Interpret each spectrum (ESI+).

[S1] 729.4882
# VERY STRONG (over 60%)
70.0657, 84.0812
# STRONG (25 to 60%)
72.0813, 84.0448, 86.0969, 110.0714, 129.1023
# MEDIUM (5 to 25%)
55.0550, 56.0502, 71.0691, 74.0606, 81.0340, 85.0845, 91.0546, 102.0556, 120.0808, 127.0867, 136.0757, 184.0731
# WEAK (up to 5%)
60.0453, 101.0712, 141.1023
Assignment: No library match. Formula candidates: C38H69N2O11+, score 0.17. By mass alone: 127.0867 C6H11N2O+, 120.0808 C8H10N+, 110.0714 C5H8N3+, 102.0556 C4H8NO2+, 91.0546 C7H7+, 86.0969 C5H12N+, 84.0812 C5H10N+, 84.0448 C4H6NO+, 81.0340 C5H5O+, 74.0606 C3H8NO+, 72.0813 C4H10N+, 70.0657 C4H8N+, 56.0502 C3H6N+, 55.0550 C4H7+. Retention time: 6.1 min.

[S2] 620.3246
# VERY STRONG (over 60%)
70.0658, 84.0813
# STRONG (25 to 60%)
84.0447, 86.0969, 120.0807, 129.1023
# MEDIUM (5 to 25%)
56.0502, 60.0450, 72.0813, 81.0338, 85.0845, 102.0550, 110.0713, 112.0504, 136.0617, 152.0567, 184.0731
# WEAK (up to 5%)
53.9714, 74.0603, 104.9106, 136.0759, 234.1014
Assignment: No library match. No formula scored well. By mass alone: 120.0807 C8H10N+, 112.0504 C4H6N3O+, 110.0713 C5H8N3+, 102.0550 C4H8NO2+, 86.0969 C5H12N+, 84.0813 C5H10N+, 84.0447 C4H6NO+, 81.0338 C5H5O+, 72.0813 C4H10N+, 70.0658 C4H8N+, 60.0450 C2H6NO+, 56.0502 C3H6N+. Retention time: 6.1 min.

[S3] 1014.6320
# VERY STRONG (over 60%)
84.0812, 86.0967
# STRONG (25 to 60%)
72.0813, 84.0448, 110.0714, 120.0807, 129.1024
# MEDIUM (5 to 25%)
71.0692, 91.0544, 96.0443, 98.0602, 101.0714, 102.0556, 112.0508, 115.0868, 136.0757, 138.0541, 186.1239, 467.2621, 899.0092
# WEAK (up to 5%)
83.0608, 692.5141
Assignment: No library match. No formula scored well. By mass alone: 120.0807 C8H10N+, 115.0868 C5H11N2O+, 112.0508 C4H6N3O+, 110.0714 C5H8N3+, 102.0556 C4H8NO2+, 101.0714 C4H9N2O+, 98.0602 C5H8NO+, 91.0544 C7H7+, 86.0967 C5H12N+, 84.0812 C5H10N+, 84.0448 C4H6NO+, 72.0813 C4H10N+. Retention time: 6.2 min.

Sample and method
Sample origin: Mus musculus
Mass spectrometer: Q Exactive
Sample: latitude and longitude as deposited: 35.19 N, 97.44 W; method: C8 column, positive mode, Q Exactive; extract: methanol-water (1:1); treatment: carnitine; material: heart slices
Title: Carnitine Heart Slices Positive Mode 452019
